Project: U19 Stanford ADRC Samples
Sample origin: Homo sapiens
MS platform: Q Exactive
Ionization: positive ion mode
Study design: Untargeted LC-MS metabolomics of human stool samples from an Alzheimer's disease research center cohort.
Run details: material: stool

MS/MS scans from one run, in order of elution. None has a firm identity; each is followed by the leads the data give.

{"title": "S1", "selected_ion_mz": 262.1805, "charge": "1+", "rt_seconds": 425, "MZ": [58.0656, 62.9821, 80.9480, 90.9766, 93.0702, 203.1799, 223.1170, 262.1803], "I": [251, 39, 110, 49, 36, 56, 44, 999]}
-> Ion formula probably C16H24NO2+.
Peak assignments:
262.1803 = C16H24NO2+ (precursor)
203.1799 = C15H23+
93.0702 = C7H9+
58.0656 = C3H8N+
Candidates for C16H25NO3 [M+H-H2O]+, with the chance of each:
0.13 Axomadol, COc1cccc(C2(O)CC(O)CCC2CN(C)C)c1
0.87 not listed

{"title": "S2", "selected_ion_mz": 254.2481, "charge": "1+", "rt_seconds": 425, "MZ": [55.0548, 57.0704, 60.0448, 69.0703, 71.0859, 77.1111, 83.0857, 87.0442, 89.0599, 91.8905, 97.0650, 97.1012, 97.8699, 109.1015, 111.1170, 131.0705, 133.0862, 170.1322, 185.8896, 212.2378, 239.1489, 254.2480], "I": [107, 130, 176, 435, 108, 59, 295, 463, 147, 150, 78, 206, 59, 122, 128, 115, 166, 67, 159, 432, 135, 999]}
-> Composition C16H32NO+; not identified further.
Peak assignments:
254.2480 = C16H32NO+ (precursor)
212.2378 = C14H30N+
111.1170 = C8H15+
109.1015 = C8H13+
97.1012 = C7H13+
97.0650 = C6H9O+
83.0857 = C6H11+
71.0859 = C5H11+
69.0703 = C5H9+
60.0448 = C2H6NO+
57.0704 = C4H9+
55.0548 = C4H7+
Candidates, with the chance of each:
0.17 N-[(Z)-tetradec-9-enyl]acetamide, CCCCC=CCCCCCCCCNC(C)=O as [M+H]+
0.11 N-(3-hydroxytetradecan-2-yl)acetamide, CCCCCCCCCCCC(O)C(C)NC(C)=O as [M+H-H2O]+
0.72 not listed

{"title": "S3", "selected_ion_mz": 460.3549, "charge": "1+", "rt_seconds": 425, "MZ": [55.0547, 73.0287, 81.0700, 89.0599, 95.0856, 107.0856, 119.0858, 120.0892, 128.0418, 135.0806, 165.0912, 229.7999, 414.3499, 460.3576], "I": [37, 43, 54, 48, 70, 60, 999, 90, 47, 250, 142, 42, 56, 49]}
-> Tentative formulas, best first: C27H46N3O3+ (score 0.59, explains 90%); C25H51NO4P+ (score 0.39, explains 83%). The first would be C27H45N3O3 as [M+H]+. If C27H46N3O3+: fragment formulas: 414.3499 C26H44N3O+, 165.0912 C10H13O2+, 135.0806 C9H11O+, 119.0858 C9H11+, 107.0856 C8H11+, 95.0856 C7H11+, 81.0700 C6H9+, 73.0287 C3H5O2+.
